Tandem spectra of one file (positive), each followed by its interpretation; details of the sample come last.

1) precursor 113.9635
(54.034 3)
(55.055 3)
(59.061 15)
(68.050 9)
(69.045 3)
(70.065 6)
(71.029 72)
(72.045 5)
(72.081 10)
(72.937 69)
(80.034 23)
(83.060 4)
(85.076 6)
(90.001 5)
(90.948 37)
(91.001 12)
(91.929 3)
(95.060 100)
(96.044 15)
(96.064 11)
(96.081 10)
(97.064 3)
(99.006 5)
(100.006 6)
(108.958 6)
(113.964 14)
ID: Unknown. Elutes at 8.3 min.

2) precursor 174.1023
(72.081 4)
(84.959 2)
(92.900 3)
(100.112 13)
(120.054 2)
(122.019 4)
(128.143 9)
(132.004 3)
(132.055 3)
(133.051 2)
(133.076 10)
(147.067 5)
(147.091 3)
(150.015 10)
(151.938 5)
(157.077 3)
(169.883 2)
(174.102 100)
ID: Mass differences fit NH3 to 157.077, HCN to 147.091, C3H6 to 132.055. Elutes at 8.3 min.

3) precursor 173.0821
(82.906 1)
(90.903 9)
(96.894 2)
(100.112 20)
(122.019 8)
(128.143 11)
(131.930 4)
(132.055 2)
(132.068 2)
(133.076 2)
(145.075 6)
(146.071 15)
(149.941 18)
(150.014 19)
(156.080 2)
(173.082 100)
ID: Best ion formula, uncertain: C9H9N4+. This ion alone may not settle the call. Elutes at 8.3 min.

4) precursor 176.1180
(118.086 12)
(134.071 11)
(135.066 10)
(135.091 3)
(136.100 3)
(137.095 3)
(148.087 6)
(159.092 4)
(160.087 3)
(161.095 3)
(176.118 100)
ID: Best ion formula, uncertain: C10H14N3+. Confidence 0.76. Elutes at 8.3 min.
Peak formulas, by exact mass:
- 176.118: precursor
- 161.095: C9H11N3+•
- 160.087: C9H10N3+ (loss of CH4)
- 159.092: C10H11N2+ (loss of NH3)
- 148.087: C8H10N3+ (loss of C2H4)
- 137.095: C7H11N3+•
- 136.100: C8H12N2+•
- 135.091: C8H11N2+ (loss of C2H3N)
- 134.071: C7H8N3+ (loss of C3H6)

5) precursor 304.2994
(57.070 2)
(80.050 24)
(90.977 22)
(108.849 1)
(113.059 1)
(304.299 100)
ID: Likely Cetylpyridinium, CCCCCCCCCCCCCCCC[n+]1ccccc1 or a close isomer (C21H38N, [M]+). Likely class: Pyridines and derivatives. Confidence 0.85. Elutes at 8.3 min.
Peak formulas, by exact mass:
- 304.299: precursor
- 80.050: C5H6N+
- 57.070: C4H9+
Ranked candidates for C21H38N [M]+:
- Cetylpyridinium, CCCCCCCCCCCCCCCC[n+]1ccccc1, p=47%
- none of these, p=53%

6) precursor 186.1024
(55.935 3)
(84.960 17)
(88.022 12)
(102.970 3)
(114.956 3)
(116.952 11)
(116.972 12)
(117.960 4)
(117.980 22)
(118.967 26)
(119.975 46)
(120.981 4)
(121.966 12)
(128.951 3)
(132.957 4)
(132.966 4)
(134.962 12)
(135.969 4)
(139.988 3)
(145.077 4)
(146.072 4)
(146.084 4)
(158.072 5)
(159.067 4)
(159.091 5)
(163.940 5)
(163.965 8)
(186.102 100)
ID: Likely inorganic or metal-containing ion. Confidence 0.80. Elutes at 8.3 min.

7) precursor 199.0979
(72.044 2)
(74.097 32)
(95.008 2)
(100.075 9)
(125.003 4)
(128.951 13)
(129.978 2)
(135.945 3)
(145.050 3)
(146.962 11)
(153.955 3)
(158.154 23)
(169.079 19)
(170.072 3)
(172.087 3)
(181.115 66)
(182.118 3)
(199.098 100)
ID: No confident match or formula. Elutes at 8.4 min.

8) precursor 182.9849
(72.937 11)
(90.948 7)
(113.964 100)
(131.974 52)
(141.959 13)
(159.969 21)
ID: Likely inorganic or metal-containing ion. Confidence 0.80. Elutes at 8.4 min.

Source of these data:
Instrument: Q Exactive
Study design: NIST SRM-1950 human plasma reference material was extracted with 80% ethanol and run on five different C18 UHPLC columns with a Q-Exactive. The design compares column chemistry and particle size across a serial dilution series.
Run type: blank
Method: Kinetex 2.6 um C18
Dataset: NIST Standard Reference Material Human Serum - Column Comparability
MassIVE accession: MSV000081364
